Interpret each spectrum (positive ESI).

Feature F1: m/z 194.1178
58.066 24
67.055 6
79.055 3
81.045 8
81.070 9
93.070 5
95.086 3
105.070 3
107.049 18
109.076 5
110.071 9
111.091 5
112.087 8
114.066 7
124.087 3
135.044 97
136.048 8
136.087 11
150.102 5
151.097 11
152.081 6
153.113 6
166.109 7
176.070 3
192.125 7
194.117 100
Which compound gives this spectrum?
Mass differences fit C3H9N to 135.044. Fragments: 135.044 C8H7O2+, 107.049 C7H7O+, 81.070 C6H9+, 58.066 C3H8N+. C11H16NO2+; most likely C11H15NO2 as [M+H]+. No structure assigned. Confidence 0.79. Elutes at 239 s.

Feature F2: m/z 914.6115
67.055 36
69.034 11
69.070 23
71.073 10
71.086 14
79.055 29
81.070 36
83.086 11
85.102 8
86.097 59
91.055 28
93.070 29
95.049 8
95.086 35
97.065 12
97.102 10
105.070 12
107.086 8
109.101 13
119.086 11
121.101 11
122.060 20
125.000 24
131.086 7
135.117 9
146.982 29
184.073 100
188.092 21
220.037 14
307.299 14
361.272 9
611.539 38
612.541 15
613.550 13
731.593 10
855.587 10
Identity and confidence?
Low-mass fragments fit 86.097 C5H12N+, 81.070 C6H9+, 67.055 C5H7+. Elutes at 239 s.

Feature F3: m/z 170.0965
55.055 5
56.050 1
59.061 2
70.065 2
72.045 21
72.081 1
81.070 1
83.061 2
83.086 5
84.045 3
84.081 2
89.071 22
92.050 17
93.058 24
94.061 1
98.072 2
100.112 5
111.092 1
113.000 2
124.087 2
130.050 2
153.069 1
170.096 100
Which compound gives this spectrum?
Mass differences fit C6H6 to 92.050. Peaks explained: 92.050 C6H6N+, 81.070 C6H9+, 70.065 C4H8N+, 56.050 C3H6N+, 55.055 C4H7+. The ion is C12H12N+. Elutes at 241 s.

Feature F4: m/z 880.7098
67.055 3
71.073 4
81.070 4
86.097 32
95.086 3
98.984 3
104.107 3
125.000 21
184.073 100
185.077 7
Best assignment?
A weak lead: PC O-44:5, C52H96NO7P, [M+H]+. What was isolated is the M+2 isotope of that ion. Confidence 0.66. Elutes at 241 s.

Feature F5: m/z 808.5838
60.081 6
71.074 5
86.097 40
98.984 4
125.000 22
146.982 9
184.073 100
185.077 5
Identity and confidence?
Tentative composition C44H84NNaO8P+. Confidence 0.52. Elutes at 241 s.

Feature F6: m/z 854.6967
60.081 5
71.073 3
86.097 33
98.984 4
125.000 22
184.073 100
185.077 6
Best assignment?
Main product ions: 184.073 C5H15NO4P+, 125.000 C2H6O4P+, 86.097 C5H12N+. C50H97NO7P+; most likely C50H96NO7P as [M+H]+. No structure assigned. Confidence 0.86. Elutes at 242 s.

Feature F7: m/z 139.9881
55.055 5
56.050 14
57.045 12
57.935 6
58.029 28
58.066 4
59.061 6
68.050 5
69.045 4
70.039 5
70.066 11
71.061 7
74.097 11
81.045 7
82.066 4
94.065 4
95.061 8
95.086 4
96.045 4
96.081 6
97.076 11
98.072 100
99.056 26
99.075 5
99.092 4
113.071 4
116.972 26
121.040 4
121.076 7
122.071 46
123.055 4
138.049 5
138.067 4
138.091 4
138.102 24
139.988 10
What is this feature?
Not annotated. Elutes at 242 s.

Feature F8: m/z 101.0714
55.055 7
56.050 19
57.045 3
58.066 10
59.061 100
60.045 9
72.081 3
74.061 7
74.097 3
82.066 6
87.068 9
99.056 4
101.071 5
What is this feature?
Mass differences fit C2H2O to 59.061, HNCO to 58.066, CH3NO to 56.050. Assigned ions: 60.045 C2H6NO+, 59.061 C2H7N2+, 58.066 C3H8N+, 56.050 C3H6N+. C4H9N2O+; most likely C4H8N2O as [M+H]+. No structure assigned. Confidence 0.81. Elutes at 245 s.

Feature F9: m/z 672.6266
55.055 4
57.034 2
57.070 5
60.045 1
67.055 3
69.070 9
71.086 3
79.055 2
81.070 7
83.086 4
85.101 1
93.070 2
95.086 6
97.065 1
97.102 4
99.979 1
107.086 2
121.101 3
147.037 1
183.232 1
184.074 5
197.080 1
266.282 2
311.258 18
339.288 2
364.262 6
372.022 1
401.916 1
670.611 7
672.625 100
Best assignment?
Fragment formulas: 95.086 C7H11+, 83.086 C6H11+, 81.070 C6H9+, 69.070 C5H9+, 57.070 C4H9+, 55.055 C4H7+. A weak lead: Cer 42:1;O2, C42H83NO3, [M+Na]+. Confidence 0.68. Elutes at 246 s.

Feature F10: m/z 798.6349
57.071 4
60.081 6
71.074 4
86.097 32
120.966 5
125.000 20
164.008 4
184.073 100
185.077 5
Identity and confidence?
Low-mass fragments fit 86.097 C5H12N+, 60.081 C3H10N+. Elutes at 249 s.

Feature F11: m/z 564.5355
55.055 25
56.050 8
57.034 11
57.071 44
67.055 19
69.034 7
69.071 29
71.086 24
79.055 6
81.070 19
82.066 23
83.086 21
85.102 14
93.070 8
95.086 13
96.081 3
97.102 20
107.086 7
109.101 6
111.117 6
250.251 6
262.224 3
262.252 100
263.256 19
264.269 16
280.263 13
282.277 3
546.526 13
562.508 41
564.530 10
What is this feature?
Mass differences fit H2O to 546.526. Peaks explained: 69.071 C5H9+, 57.071 C4H9+. The ion is C36H70NO3+. Confidence 0.95. Elutes at 250 s.

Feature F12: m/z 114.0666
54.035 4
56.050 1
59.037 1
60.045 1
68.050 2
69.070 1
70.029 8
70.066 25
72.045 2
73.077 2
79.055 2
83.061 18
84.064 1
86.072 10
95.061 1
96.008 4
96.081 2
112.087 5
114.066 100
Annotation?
Mass differences fit CO to 86.072. Fragment formulas: 86.072 C3H8N3+, 72.045 C3H6NO+, 70.029 C3H4NO+, 60.045 C2H6NO+, 56.050 C3H6N+, 54.035 C3H4N+. The ion is C4H8N3O+. Elutes at 251 s.

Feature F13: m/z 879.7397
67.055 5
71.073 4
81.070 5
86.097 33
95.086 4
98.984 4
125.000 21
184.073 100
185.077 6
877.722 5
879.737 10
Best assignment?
Low-mass fragments fit 86.097 C5H12N+, 81.070 C6H9+, 67.055 C5H7+. Elutes at 251 s.

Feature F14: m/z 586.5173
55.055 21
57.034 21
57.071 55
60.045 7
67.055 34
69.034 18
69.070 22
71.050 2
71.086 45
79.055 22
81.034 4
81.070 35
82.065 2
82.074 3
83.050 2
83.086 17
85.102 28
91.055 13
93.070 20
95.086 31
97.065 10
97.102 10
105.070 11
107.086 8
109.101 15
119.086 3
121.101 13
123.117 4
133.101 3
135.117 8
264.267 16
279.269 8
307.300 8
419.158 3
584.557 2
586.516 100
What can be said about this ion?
Peaks explained: 81.070 C6H9+, 71.086 C5H11+, 57.071 C4H9+. A weak lead: Cer 36:2;O2, C36H69NO3, [M+Na]+. Confidence 0.64. Elutes at 251 s.

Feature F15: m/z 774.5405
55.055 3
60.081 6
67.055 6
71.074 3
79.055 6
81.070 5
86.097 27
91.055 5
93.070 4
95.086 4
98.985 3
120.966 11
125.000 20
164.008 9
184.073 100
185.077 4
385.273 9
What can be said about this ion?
Tentative composition C45H77NO7P+. A better scan would help confirm this. Confidence 0.81. Elutes at 251 s.

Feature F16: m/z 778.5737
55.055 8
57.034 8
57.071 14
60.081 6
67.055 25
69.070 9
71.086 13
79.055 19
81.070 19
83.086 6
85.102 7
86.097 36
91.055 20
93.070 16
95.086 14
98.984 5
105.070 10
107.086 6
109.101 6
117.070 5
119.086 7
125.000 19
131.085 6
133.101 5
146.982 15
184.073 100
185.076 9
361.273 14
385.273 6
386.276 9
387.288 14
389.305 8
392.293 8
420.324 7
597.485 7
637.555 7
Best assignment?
Tentative composition C45H81NO7P+. A better scan would help confirm this. Confidence 0.84. Elutes at 253 s.

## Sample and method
Source: Mus musculus
Mass spectrometer: Q Exactive Plus
Study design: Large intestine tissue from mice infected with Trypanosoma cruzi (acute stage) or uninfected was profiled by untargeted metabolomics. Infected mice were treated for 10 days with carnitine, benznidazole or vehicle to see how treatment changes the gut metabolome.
Sample metadata: health: acute Chagas disease (T. cruzi infected); material: large intestine tissue; time: 10 days of treatment; intestine segment position: C; treatment: carnitine
Title: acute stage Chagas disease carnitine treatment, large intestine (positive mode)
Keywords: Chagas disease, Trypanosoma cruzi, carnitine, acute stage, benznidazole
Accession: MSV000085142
